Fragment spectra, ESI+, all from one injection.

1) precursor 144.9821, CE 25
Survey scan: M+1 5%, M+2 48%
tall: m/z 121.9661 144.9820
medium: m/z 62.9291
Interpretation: Likely inorganic or metal-containing ion. Retention 30.0 min.

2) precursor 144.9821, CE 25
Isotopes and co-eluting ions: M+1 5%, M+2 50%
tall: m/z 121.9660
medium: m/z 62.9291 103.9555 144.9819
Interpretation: Likely inorganic or metal-containing ion. Retention 29.5 min.

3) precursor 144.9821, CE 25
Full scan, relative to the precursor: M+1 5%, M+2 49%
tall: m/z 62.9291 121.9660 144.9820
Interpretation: Likely inorganic or metal-containing ion. Retention 28.4 min.

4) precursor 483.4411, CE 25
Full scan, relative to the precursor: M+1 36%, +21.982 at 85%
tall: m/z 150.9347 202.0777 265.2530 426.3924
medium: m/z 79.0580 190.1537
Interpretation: Best ion formula, uncertain: C30H59O4+. This scan alone may not settle the call. Some main peaks are unassigned, so the spectrum may be mixed. Retention 30.7 min.

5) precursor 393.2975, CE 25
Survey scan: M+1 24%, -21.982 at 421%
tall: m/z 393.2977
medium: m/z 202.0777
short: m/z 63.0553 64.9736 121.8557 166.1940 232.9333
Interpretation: Composition C22H42NaO4+; not identified further. This ion alone may not settle the call. Retention 29.3 min.

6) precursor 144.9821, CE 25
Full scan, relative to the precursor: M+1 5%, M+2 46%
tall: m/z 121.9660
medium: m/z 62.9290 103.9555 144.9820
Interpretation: Likely inorganic or metal-containing ion. Retention 28.6 min.

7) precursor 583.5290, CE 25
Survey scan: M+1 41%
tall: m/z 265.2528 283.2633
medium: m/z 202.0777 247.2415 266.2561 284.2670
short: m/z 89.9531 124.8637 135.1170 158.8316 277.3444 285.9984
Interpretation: Best ion formula, uncertain: C36H71O5+. Class: Fatty Acyls. Retention 28.4 min.
Annotated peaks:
  135.1170: C10H15+
  247.2415: C18H31+
  265.2528: C18H33O+
  283.2633: C18H35O2+

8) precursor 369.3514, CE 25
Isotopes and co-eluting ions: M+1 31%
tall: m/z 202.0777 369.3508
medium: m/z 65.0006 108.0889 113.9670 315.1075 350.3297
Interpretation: Composition C27H45+; not identified further. This scan alone may not settle the call. Retention 30.1 min.

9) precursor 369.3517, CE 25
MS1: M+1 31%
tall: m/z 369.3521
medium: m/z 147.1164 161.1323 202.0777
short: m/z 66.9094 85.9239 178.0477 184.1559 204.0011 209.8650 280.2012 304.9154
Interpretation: Composition C27H45+; not identified further. This scan alone may not settle the call. Retention 30.4 min.

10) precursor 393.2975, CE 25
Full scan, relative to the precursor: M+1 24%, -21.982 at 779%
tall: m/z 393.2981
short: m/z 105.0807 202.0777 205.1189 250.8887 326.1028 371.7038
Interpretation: Composition C22H42NaO4+; not identified further. This scan alone may not settle the call. Retention 28.9 min.

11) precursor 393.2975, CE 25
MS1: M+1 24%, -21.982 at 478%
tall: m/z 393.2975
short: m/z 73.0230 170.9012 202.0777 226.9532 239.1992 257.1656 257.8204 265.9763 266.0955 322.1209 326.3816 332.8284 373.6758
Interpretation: Composition C22H42NaO4+; not identified further. This ion alone may not settle the call. Retention 29.4 min.

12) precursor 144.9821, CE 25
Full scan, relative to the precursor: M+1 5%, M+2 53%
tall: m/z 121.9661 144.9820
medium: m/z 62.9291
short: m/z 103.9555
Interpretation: Likely inorganic or metal-containing ion. Retention 30.9 min.

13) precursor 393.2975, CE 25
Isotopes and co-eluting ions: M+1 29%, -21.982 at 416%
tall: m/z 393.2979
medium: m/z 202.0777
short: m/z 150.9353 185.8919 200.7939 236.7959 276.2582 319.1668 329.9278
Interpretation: Composition C22H42NaO4+; not identified further. This ion alone may not settle the call. Retention 29.7 min.

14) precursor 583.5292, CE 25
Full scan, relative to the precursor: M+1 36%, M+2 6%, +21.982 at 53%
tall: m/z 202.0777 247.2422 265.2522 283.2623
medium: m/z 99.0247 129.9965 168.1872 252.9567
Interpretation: Best ion formula, uncertain: C36H71O5+. Retention 29.7 min.

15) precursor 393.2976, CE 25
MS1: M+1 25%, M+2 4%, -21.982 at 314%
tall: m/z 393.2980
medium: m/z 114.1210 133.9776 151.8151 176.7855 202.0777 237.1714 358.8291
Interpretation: Composition C22H42NaO4+; not identified further. This ion alone may not settle the call. Retention 29.3 min.

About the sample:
Source: Homo sapiens
Instrument: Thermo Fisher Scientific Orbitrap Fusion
Run details: extract: methanol; material: infant stool; clinical group: maternal vitamin D sufficient (25-D >45 ng/mL); sample source: Infant Stool MS Ionization; vitamin d status: High
Data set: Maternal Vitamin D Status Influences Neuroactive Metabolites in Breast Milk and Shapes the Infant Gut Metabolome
